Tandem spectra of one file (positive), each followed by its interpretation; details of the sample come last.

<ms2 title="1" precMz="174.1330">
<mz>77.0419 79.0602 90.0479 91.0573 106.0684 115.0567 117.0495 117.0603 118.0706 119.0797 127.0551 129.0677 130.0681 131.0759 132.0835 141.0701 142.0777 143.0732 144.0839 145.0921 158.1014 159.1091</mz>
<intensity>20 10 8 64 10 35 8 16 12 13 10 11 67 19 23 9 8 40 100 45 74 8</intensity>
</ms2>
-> Losses from the precursor: C4H8 to 118.0706. Formula: undetermined. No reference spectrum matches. RT = 4.0 min

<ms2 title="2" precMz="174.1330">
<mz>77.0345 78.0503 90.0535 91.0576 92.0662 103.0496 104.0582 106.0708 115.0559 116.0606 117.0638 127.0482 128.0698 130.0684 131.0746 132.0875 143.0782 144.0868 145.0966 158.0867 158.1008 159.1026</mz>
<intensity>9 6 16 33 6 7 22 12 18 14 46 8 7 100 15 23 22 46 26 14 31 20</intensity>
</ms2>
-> Tentative composition C9H20NS+. This spectrum alone may not be enough to confirm it. Much of the strong signal is not assigned to this ion. RT = 4.0 min

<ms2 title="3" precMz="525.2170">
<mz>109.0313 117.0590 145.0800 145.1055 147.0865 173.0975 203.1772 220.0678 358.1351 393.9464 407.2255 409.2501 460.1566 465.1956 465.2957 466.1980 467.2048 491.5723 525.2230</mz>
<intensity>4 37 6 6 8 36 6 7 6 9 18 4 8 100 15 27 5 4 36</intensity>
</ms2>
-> Tentative composition C30H29N4O5+. Confidence 0.52. RT = 4.0 min.
Peaks:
117.0590 C8H7N+•
173.0975 C12H13O+
358.1351 C25H16N3+ (C5H13NO5 lost)
407.2255 C27H27N4+ (C3H2O5 lost)
465.1956 C28H25N4O3+ (C2H4O2 lost)
525.2230 C30H29N4O5+ (precursor)

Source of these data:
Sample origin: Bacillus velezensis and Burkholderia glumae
MS platform: Xevo G2 Q-Tof
Preparation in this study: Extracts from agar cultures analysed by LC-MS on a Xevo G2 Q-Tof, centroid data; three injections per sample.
Run details: treatment: co-culture with B. glumae; setting: co-culture zone, B. velezensis side
Project: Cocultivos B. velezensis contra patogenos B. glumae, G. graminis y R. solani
